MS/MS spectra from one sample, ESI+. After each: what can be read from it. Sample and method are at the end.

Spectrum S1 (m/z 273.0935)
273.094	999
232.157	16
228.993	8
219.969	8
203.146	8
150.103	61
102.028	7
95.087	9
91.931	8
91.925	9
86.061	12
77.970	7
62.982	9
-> By mass alone: 95.087 C7H11+. tR 6.9 min.

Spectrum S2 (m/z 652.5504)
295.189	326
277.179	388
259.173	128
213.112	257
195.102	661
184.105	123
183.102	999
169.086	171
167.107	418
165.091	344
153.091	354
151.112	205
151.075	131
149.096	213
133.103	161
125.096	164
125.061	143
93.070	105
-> Fragments: 195.102 C11H15O3+, 183.102 C10H15O3+, 167.107 C10H15O2+. Tentative composition C39H74NO6+. tR 7.0 min.

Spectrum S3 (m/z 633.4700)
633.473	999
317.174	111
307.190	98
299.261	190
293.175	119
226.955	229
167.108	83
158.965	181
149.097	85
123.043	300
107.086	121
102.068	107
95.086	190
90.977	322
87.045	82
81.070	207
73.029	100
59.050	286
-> By mass alone: 95.086 C7H11+, 81.070 C6H9+, 59.050 C3H7O+. tR 6.7 min.

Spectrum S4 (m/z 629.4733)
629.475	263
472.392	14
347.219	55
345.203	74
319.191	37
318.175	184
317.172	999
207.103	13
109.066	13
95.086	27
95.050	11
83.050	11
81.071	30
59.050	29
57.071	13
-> Tentative composition C37H66NaO6+. tR 6.7 min.

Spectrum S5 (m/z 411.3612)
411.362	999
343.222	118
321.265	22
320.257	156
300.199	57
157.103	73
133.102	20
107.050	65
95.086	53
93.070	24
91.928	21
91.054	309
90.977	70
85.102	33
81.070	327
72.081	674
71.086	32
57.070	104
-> Tentative composition C29H47O+. This ion alone may not settle the call. tR 7.0 min.

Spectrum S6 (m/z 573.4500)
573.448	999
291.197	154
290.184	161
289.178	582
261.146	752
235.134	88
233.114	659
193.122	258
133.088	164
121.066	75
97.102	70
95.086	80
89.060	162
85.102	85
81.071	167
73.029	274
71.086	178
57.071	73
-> Fragments: 289.178 C18H25O3+, 193.122 C12H17O2+, 73.029 C3H5O2+, 71.086 C5H11+. Tentative composition C36H61O5+. tR 6.6 min.

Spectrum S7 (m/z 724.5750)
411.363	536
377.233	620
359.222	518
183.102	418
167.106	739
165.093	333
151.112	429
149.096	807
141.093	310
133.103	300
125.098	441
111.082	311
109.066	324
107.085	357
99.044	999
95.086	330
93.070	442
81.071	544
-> By mass alone: 107.085 C8H11+, 93.070 C7H9+, 81.071 C6H9+. tR 6.7 min.

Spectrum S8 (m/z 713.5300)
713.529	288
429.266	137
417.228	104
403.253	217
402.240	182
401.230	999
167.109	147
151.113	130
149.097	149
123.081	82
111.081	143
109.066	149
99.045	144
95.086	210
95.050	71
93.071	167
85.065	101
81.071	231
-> By mass alone: 95.086 C7H11+, 93.071 C7H9+, 81.071 C6H9+. tR 6.5 min.

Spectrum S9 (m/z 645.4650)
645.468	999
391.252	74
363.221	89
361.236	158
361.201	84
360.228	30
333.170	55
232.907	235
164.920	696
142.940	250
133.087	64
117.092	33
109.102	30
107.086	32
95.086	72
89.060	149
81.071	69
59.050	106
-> By mass alone: 95.086 C7H11+, 89.060 C4H9O2+, 59.050 C3H7O+. tR 6.6 min.

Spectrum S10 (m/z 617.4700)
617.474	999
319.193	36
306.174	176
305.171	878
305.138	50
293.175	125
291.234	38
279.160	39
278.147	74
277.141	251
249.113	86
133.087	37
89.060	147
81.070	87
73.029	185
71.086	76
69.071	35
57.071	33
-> By mass alone: 89.060 C4H9O2+, 81.070 C6H9+, 73.029 C3H5O2+. tR 6.8 min.

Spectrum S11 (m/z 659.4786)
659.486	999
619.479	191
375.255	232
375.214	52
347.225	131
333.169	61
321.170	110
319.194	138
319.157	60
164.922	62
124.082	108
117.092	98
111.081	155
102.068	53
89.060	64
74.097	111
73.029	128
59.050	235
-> By mass alone: 111.081 C7H11O+, 73.029 C3H5O2+, 59.050 C3H7O+. tR 6.7 min.

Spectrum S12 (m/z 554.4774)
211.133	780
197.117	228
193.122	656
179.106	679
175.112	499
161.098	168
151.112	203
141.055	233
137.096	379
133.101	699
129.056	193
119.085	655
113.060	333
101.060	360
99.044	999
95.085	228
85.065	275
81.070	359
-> Candidate ion formulas, none certain: C33H64NO5+ 0.70. Assuming C33H64NO5+: fragment formulas: 211.133 C12H19O3+, 133.101 C10H13+, 99.044 C5H7O2+. tR 6.5 min.

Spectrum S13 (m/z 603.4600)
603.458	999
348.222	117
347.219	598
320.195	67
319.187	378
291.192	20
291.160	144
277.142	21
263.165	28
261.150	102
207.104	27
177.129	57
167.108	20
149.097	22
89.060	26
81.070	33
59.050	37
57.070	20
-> By mass alone: 81.070 C6H9+, 59.050 C3H7O+. tR 6.6 min.

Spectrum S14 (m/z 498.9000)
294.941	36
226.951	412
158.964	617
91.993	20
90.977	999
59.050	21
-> Probably not a sample metabolite as such: salt cluster ion, C7H3O10F6Na6+. tR 7.0 min.

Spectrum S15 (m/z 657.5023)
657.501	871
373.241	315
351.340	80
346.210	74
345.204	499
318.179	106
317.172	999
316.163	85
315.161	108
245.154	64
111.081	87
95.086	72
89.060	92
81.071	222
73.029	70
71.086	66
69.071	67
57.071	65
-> By mass alone: 111.081 C7H11O+, 89.060 C4H9O2+, 81.071 C6H9+. tR 6.9 min.

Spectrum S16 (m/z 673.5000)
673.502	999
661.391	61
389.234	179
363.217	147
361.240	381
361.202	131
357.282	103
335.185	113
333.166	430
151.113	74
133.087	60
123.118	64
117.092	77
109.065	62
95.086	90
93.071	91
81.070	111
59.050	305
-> By mass alone: 93.071 C7H9+, 81.070 C6H9+, 59.050 C3H7O+. tR 6.9 min.

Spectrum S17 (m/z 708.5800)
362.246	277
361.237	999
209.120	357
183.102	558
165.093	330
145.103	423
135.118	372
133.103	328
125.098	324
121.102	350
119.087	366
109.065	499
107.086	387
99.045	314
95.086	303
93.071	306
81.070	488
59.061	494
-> By mass alone: 107.086 C8H11+, 81.070 C6H9+, 59.061 C2H7N2+. tR 6.9 min.

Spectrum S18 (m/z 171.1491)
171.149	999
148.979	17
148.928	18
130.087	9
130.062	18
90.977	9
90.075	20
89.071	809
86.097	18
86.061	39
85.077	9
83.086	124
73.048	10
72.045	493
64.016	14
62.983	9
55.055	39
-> Main product ions: 89.071 C3H9N2O+, 83.086 C6H11+, 72.045 C3H6NO+, 55.055 C4H7+. Ion C9H19N2O+, likely [M+H]+ of C9H18N2O; structure open. tR 6.7 min.
Chance of each structure for C9H18N2O [M+H]+: 3-Cyclohexyl-1,1-dimethylurea, CN(C)C(=O)NC1CCCCC1, p=0.28; other, p=0.72

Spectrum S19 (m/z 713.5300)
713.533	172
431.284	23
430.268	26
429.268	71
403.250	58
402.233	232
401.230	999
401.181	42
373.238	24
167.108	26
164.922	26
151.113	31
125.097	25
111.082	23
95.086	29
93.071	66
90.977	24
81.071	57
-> By mass alone: 93.071 C7H9+, 81.071 C6H9+. tR 6.9 min.

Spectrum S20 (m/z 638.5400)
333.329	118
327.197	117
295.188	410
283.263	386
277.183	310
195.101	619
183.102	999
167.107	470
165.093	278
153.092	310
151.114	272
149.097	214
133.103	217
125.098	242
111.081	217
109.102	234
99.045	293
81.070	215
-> By mass alone: 111.081 C7H11O+, 109.102 C8H13+, 99.045 C5H7O2+. tR 6.9 min.

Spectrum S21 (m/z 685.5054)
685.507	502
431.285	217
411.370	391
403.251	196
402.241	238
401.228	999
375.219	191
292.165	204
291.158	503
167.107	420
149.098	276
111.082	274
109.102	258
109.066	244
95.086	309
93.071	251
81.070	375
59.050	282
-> By mass alone: 95.086 C7H11+, 81.070 C6H9+, 59.050 C3H7O+. tR 6.7 min.

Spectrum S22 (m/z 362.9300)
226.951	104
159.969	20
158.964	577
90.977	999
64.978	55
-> Probably not a sample metabolite as such: salt cluster ion, C2H9O10SNa6+. tR 6.9 min.

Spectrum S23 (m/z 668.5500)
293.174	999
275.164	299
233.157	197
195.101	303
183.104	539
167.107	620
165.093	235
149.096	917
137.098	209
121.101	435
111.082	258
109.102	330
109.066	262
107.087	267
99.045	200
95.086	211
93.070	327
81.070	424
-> By mass alone: 109.102 C8H13+, 93.070 C7H9+, 81.070 C6H9+. tR 7.0 min.

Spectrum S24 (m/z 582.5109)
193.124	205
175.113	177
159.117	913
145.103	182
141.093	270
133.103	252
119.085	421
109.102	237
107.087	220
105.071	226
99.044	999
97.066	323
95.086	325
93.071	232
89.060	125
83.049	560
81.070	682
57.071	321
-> By mass alone: 159.117 C12H15+, 119.085 C9H11+, 81.070 C6H9+. tR 6.7 min.

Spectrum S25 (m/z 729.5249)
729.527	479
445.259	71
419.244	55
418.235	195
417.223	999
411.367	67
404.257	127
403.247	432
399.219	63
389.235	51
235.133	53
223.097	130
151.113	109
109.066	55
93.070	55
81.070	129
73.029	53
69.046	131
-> By mass alone: 151.113 C10H15O+, 81.070 C6H9+, 69.046 C3H5N2+. tR 6.7 min.

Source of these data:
Species: Homo sapiens
Acquired on: Q Exactive
Preparation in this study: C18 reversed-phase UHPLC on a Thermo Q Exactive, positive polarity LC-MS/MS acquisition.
Method: C18 RP-UHPLC, positive mode, Q Exactive
Material: feces
Project: ONR HumanStudy
Keywords: Sleep
Accession: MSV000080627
